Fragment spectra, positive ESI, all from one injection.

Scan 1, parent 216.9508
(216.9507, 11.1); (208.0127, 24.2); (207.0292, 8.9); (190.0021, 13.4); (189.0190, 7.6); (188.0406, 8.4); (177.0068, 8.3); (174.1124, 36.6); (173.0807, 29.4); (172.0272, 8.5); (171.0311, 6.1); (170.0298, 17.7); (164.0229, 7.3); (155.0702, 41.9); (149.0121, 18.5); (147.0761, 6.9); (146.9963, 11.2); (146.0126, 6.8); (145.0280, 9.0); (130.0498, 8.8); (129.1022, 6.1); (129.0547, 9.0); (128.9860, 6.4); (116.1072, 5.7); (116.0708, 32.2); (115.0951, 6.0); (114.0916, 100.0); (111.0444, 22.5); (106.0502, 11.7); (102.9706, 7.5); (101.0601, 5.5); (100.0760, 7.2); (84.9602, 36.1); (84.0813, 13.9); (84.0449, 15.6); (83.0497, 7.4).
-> No annotation. Retention time: 0.3 min.

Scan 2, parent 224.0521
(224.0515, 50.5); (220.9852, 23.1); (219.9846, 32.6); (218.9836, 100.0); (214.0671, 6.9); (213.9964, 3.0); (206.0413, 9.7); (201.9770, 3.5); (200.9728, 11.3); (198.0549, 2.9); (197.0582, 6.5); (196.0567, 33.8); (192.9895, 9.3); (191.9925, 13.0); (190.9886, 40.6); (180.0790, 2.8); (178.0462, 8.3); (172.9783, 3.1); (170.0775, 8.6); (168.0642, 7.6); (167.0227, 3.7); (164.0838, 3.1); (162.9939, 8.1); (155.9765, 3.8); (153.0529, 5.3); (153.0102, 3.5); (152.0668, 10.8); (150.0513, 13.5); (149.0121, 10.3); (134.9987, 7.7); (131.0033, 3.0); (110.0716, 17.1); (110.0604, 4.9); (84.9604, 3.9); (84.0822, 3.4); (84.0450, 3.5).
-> Neutral losses: CO to 196.0567, C2H2O3 to 150.0513. Retention time: 0.3 min.

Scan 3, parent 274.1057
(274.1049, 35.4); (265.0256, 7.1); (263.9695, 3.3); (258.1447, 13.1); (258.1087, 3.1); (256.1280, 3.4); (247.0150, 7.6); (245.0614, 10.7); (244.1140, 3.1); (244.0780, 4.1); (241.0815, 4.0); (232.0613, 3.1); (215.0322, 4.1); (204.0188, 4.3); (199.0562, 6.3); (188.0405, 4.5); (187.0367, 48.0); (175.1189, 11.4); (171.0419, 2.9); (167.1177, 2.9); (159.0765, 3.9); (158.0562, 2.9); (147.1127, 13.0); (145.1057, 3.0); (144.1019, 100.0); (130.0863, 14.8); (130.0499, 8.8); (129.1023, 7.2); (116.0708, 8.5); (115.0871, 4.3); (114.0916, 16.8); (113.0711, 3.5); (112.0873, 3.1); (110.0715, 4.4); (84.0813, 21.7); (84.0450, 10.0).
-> Fragments with one fitting formula: 147.1127 C6H15N2O2+, 130.0499 C5H8NO3+, 114.0916 C6H12NO+, 84.0813 C5H10N+, 84.0450 C4H6NO+. Retention time: 0.3 min.

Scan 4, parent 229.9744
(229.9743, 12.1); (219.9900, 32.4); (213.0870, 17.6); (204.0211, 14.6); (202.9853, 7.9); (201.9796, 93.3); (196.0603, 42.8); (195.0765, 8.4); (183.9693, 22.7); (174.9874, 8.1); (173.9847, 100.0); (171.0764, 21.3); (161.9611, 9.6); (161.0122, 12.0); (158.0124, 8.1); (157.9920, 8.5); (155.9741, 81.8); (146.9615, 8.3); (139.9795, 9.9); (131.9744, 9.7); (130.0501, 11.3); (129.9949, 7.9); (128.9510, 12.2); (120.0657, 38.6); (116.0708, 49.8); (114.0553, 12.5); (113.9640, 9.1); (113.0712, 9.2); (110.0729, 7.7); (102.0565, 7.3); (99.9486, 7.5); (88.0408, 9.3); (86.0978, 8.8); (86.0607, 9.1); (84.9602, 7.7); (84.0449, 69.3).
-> Neutral losses: CO to 201.9796, CH2O2 to 183.9693, C2H2O3 to 155.9741. Retention time: 0.4 min.

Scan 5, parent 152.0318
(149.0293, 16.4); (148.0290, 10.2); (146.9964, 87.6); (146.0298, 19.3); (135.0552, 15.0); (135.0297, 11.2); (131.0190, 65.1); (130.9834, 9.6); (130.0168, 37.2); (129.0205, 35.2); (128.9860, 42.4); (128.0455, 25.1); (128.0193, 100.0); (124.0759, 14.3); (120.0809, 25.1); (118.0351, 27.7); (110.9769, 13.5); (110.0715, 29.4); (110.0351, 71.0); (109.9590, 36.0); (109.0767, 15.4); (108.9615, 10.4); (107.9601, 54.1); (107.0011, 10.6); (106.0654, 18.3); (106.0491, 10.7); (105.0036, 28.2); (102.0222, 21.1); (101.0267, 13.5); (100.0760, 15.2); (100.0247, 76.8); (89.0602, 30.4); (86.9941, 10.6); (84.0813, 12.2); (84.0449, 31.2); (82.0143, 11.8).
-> Best ion formula, uncertain: C5H7NNaO3+. Another ion of the same compound would help confirm this. Much of the strong signal is not assigned to this ion. Retention time: 0.4 min.

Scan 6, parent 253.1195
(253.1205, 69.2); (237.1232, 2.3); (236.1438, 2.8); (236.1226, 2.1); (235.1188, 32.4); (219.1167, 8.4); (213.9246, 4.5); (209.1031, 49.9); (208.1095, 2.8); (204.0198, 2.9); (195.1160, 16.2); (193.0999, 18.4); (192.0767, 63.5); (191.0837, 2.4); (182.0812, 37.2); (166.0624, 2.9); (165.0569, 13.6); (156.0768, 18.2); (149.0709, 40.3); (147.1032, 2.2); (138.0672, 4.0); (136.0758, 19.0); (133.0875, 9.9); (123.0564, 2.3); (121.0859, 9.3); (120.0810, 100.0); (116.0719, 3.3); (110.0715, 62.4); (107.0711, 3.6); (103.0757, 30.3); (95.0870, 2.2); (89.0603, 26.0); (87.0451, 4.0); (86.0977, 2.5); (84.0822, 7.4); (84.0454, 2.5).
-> Neutral losses: C2H4O2 to 193.0999. Fragments with one fitting formula: 120.0810 C8H10N+, 103.0757 C5H11O2+, 89.0603 C4H9O2+. Retention time: 0.6 min.

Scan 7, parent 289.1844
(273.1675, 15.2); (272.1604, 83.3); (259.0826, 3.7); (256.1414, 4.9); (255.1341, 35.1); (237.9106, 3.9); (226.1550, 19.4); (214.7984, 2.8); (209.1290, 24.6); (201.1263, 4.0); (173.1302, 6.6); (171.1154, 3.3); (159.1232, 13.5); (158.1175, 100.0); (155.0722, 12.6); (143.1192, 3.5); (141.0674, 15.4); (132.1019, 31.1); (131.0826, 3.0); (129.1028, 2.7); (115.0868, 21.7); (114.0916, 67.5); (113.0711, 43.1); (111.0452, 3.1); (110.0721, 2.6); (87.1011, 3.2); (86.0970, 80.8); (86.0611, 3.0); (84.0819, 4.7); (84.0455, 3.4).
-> Fragments with one fitting formula: 86.0970 C5H12N+. Retention time: 0.6 min.

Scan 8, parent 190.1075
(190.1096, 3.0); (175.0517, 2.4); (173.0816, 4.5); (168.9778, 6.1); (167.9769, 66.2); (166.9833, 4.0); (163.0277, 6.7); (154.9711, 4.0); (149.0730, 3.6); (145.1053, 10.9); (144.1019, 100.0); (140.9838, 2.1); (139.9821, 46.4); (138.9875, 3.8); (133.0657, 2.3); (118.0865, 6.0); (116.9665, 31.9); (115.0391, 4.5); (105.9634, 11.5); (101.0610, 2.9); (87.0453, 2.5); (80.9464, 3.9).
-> Neutral losses: CH2O2 to 144.1019. Assigned ions: 144.1019 C7H14NO2+, 118.0865 C5H12NO2+, 115.0391 C5H7O3+. Ion formula C8H16NO4+; adduct and structure open. Much of the strong signal is not assigned to this ion. Retention time: 1.6 min.

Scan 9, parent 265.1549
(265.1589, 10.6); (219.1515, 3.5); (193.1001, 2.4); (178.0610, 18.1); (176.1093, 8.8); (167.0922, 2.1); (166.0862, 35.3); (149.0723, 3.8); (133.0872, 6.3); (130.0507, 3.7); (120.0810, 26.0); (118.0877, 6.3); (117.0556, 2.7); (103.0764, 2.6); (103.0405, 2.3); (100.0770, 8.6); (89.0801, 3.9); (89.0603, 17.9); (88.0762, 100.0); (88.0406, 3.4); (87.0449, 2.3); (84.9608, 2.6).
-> Ion C14H21N2O3+, likely [M+H]+ of C14H20N2O3; structure open. Estimated probability 0.71. Retention time: 1.7 min.

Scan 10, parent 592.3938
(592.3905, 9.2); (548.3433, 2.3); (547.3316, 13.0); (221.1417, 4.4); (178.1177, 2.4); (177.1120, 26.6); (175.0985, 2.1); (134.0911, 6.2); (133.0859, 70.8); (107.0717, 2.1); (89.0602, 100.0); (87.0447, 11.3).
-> Main product ions: 177.1120 C8H17O4+, 89.0602 C4H9O2+. Ion C26H58NO13+, likely [M+NH4]+ of C26H54O13; structure open. Likely class: Organooxygen compounds. Estimated probability 0.77. Retention time: 2.6 min.
Possible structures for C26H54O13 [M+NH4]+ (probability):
  CCOCCOCCOCCOCCOCCOCCOCCOCCOCCOCCOCCOCCO: 0.43
  OCCOCCOCCOCCOCCOCCCCOCCOCCOCCOCCOCCOCCO: 0.05
  something else: 0.52

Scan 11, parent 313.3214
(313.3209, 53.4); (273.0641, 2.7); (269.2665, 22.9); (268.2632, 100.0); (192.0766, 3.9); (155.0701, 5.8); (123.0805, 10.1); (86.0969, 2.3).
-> Neutral losses: C2H7N to 268.2632. Peaks explained: 268.2632 C17H34NO+, 123.0805 C8H11O+. [M+H]+ of C19H40N2O; probably N-[3-(dimethylamino)propyl]tetradecanamide, CCCCCCCCCCCCCC(=O)NCCCN(C)C or a near isomer. Estimated probability 0.80. Retention time: 5.4 min.
Possible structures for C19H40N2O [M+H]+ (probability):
  N-[3-(dimethylamino)propyl]tetradecanamide, CCCCCCCCCCCCCC(=O)NCCCN(C)C: 0.80
  something else: 0.20

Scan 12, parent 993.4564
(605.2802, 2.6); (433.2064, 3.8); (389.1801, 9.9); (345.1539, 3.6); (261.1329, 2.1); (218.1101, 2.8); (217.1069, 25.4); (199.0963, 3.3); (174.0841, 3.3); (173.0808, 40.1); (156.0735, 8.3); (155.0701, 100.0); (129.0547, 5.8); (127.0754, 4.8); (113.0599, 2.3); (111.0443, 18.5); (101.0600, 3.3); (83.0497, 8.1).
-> Fragments with one fitting formula: 111.0443 C6H7O2+, 83.0497 C5H7O+. Retention time: 5.9 min.

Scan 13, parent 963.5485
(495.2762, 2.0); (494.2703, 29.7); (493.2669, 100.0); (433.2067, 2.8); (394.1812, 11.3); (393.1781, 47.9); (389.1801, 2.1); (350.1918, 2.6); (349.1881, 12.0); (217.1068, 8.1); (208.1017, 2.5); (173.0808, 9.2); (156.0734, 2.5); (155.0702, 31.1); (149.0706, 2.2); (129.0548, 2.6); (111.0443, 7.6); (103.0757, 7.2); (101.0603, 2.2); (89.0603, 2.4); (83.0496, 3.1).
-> Fragments with one fitting formula: 111.0443 C6H7O2+, 103.0757 C5H11O2+. Retention time: 6.4 min.

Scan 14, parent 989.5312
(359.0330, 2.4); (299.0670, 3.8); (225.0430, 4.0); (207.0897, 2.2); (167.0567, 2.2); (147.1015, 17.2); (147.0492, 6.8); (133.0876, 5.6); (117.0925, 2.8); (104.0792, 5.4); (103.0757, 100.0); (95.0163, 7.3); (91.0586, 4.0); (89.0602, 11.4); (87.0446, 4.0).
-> Fragments with one fitting formula: 103.0757 C5H11O2+, 89.0602 C4H9O2+. Retention time: 10.2 min.

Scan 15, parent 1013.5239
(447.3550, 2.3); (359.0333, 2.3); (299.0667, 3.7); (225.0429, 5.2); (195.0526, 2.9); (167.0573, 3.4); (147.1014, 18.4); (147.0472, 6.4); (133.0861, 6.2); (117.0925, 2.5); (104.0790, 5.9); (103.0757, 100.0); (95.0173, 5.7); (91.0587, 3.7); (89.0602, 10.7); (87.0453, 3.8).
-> Fragments with one fitting formula: 103.0757 C5H11O2+, 89.0602 C4H9O2+. Retention time: 10.7 min.

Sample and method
Organism: Homo sapiens
Instrument: Q Exactive
Study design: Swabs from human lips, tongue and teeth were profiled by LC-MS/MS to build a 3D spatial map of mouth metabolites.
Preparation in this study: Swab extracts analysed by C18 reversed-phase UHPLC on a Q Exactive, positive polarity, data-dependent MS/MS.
Method: C18 RP-UHPLC, Q Exactive, positive mode
Material: mouth swab
Title: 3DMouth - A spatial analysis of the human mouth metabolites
